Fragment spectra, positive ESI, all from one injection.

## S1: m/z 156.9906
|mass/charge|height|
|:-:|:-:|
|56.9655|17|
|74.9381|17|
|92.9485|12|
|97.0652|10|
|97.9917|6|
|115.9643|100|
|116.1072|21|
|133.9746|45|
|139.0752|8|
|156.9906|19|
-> Reads as inorganic or metal-containing ion. Estimated probability 0.80. Retention 4.1 min.

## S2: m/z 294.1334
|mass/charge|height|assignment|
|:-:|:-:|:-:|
|150.0913|20|C9H12NO+ (loss of C6H8O4)|
|219.7868|10||
|230.1170|7||
|234.1116|10||
|248.1275|12||
|258.1123|30|C15H16NO3+ (loss of 2 H2O)|
|262.1066|13||
|276.0864|12||
|276.1226|74|C15H18NO4+ (loss of H2O)|
|294.1330|100|C15H20NO5+ (precursor)|
-> C15H20NO5+; most likely C15H19NO5 as [M+H]+. No structure assigned. Estimated probability 0.86. Retention 4.2 min.

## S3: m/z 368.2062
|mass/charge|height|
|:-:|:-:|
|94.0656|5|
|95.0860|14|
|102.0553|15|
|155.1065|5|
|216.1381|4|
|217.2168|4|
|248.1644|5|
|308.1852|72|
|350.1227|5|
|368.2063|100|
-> C19H30NO6+; most likely C19H29NO6 as [M+H]+. No structure assigned. Retention 4.2 min.

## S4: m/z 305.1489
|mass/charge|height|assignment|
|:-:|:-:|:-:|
|122.0602|13|C7H8NO+ (loss of C9H13NO3)|
|217.0978|9|C12H13N2O2+ (loss of C4H8O2)|
|231.1117|9||
|245.1293|27|C14H17N2O2+ (loss of C2H4O2)|
|259.1319|11||
|273.1232|60|C15H17N2O3+ (loss of CH4O)|
|277.1561|14|C15H21N2O3+ (loss of CO)|
|287.1055|12||
|287.1420|11||
|305.1508|100|C16H21N2O4+ (precursor)|
-> C16H21N2O4+; most likely C16H20N2O4 as [M+H]+. No structure assigned. Estimated probability 0.85. Retention 4.2 min.

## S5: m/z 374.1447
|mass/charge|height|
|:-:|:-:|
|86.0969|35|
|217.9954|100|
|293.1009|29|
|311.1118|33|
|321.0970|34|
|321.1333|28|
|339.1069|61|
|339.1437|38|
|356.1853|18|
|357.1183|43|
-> Best ion formula, uncertain: C16H24NO9+. Retention 4.0 min.

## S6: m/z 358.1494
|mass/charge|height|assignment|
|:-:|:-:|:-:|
|72.0814|24||
|86.0970|100||
|146.1175|31||
|185.1648|71||
|213.1597|42||
|220.1690|15||
|245.1860|9||
|323.1122|14|C16H19O7+ (loss of H2O + NH3)|
|341.1230|14|C16H21O8+ (loss of NH3)|
|358.1474|12|C16H24NO8+ (precursor)|
-> Ion formula C16H24NO8+; adduct and structure open. This scan alone may not settle the call. Estimated probability 0.97. Retention 4.1 min.

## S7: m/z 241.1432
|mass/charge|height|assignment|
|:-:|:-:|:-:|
|58.0659|52||
|95.0860|91|C7H11+ (loss of C6H10O4)|
|113.0964|100|C7H13O+ (loss of C6H8O3)|
|163.0754|57|C10H11O2+ (loss of C3H10O2)|
|167.0701|35|C9H11O3+ (loss of C4H10O)|
|181.0860|69|C10H13O3+ (loss of C3H8O)|
|195.1014|59|C11H15O3+ (loss of C2H6O)|
|223.0963|59||
|223.1080|44||
|241.1434|74|C13H21O4+ (precursor)|
-> C13H21O4+; most likely C13H20O4 as [M+H]+. No structure assigned. Estimated probability 0.88. Retention 4.1 min.

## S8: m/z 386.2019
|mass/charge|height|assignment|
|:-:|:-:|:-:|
|59.0500|18|C3H7O+|
|103.0393|38|C4H7O3+|
|117.0548|100|C5H9O3+|
|161.0806|15|C7H13O4+|
|351.1075|14||
|351.1434|17||
|354.1180|17||
|368.1331|24||
|369.1161|16||
|386.1966|16||
-> Tentatively COC(=O)COCCOCCOCCOCCOCCOCC(=O)O or a related isomer (C15H28O10, [M+NH4]+). Likely class: Carboxylic acids and derivatives. Estimated probability 0.51. Retention 4.0 min.
Ranked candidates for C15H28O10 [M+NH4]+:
  COC(=O)COCCOCCOCCOCCOCCOCC(=O)O, p=0.27
  something else, p=0.73

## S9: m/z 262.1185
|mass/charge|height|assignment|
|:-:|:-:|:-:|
|86.0969|4|C5H12N+ (loss of C8H4N2O3)|
|195.0653|11||
|202.0609|5|C10H8N3O2+ (loss of C3H8O)|
|202.1225|7||
|217.0970|27|C12H13N2O2+ (loss of CH3NO)|
|220.0715|15|C10H10N3O3+ (loss of C3H6)|
|220.9357|7||
|234.1235|13|C12H16N3O2+ (loss of CO)|
|244.0967|4||
|262.1185|100|C13H16N3O3+ (precursor)|
-> Likely Imazapyr, CC(C)C1(C)NC(c2ncccc2C(=O)O)=NC1=O or a close isomer (C13H15N3O3, [M+H]+). Estimated probability 0.89. Retention 4.1 min.
Ranked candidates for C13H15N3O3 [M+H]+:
  Imazapyr, CC(C)C1(C)NC(c2ncccc2C(=O)O)=NC1=O, p=0.30
  something else, p=0.70

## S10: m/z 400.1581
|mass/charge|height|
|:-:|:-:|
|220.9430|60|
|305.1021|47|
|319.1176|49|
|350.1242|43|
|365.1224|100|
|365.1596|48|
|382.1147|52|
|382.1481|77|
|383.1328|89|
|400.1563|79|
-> Losses from the precursor: NH3 to 383.1328, H2O to 382.1481, H2O + NH3 to 365.1224. Retention 4.1 min.

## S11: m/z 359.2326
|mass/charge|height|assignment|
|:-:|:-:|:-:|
|107.0858|8|C8H11+|
|133.1013|10|C10H13+|
|135.0803|8|C9H11O+|
|149.0961|12|C10H13O+|
|161.0962|12|C11H13O+ (loss of C10H18N2O2)|
|164.1070|10|C10H14NO+ (loss of C11H17NO2)|
|196.1335|7|C11H18NO2+ (loss of C10H13NO)|
|205.1334|37|C12H17N2O+ (loss of C9H14O2)|
|215.2409|21||
|359.2323|100|C21H31N2O3+ (precursor)|
-> Ion formula C21H31N2O3+; adduct and structure open. This scan alone may not settle the call. Estimated probability 0.91. Retention 4.0 min.

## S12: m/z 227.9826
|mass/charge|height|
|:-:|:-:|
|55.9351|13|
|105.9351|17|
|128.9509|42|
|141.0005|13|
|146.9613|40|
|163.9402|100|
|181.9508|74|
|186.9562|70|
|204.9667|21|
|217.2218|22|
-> Reads as inorganic or metal-containing ion. Estimated probability 0.80. Retention 4.0 min.

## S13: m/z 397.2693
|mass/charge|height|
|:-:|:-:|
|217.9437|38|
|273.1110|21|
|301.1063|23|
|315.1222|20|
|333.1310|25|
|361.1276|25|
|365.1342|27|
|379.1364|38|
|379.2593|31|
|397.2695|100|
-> Losses from the precursor: H2O to 379.2593. Retention 4.2 min.

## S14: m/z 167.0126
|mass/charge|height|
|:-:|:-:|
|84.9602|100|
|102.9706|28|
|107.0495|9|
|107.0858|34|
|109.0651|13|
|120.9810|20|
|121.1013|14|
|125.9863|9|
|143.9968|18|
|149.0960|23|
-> Reads as inorganic or metal-containing ion. This scan alone may not settle the call. Estimated probability 0.78. Retention 4.1 min.

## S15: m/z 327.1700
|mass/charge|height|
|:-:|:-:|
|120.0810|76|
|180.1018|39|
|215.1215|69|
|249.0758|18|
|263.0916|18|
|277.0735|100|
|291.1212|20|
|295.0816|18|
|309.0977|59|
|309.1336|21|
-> By mass alone: 120.0810 C8H10N+. Commonly read as 120.0810 (phenylalanine immonium), though other structures fit. Retention 4.2 min.

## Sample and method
Source given for the study: Synechococcus and Environmental
Acquired on: Q-Exactive HF
Preparation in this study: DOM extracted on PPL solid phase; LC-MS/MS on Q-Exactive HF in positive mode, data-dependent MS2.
Method: Q-Exactive HF, positive mode, MS2
Data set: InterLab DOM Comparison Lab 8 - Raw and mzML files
Keywords: InterLab DOM Samples
MassIVE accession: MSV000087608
